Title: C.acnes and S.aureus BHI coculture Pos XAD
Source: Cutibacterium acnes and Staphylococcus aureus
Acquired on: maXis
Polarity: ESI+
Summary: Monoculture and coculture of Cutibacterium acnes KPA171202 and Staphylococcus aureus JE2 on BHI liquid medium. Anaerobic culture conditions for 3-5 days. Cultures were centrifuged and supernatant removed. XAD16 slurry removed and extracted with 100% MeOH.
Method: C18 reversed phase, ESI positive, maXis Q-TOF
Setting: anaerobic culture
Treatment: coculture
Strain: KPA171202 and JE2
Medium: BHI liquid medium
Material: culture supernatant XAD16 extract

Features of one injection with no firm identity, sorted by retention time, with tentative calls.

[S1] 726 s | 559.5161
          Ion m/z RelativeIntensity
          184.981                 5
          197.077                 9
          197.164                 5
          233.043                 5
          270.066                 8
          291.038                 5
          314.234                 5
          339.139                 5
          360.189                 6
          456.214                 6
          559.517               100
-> The ion is C34H68N2NaO2+. This ion alone may not settle the call.

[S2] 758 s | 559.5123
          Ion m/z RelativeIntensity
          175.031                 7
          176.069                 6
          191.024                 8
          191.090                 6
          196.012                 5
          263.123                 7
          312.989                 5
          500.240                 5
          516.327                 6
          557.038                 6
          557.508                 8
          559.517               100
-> Tentative composition C34H68N2NaO2+. This ion alone may not settle the call.

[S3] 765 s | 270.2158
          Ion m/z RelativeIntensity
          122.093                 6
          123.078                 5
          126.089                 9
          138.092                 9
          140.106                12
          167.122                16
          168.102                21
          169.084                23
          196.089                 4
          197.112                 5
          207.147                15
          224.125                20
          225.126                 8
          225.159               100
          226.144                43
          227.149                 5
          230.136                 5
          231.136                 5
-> Mass differences fit C2H7N to 225.159. Tentative composition C14H28N3O2+. This scan alone may not settle the call.

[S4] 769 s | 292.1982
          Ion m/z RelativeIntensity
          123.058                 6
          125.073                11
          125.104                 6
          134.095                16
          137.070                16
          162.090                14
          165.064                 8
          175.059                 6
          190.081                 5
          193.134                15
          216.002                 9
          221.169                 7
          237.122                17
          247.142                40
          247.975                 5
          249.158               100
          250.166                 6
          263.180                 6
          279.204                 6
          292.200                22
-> Tentative composition C14H27N3NaO2+. This ion alone may not settle the call.

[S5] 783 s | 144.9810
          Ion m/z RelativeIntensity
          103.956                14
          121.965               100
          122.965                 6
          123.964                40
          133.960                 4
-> Reads as inorganic or metal-containing ion. Estimated probability 0.80.

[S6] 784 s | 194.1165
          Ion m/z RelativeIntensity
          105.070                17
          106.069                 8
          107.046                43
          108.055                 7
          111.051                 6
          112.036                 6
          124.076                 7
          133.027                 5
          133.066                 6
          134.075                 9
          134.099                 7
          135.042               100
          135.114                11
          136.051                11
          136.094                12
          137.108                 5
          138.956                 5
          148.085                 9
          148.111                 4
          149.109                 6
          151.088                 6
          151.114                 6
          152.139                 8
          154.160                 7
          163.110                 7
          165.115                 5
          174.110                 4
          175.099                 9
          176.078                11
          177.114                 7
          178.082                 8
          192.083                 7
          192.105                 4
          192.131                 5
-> Main product ions: 148.111 C10H14N+, 105.070 C8H9+. The ion is C11H16NO2+. Some main peaks are unassigned, so the spectrum may be mixed.

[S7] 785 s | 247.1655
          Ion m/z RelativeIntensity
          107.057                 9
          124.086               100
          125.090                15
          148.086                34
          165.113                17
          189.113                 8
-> Fragment formulas: 148.086 C8H10N3+, 124.086 C6H10N3+. Tentative composition C12H19N6+. Estimated probability 0.74.

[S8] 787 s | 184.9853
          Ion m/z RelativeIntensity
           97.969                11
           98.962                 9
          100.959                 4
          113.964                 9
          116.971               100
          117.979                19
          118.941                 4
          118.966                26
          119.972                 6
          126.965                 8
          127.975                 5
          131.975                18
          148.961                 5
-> Reads as inorganic or metal-containing ion. Estimated probability 0.80.
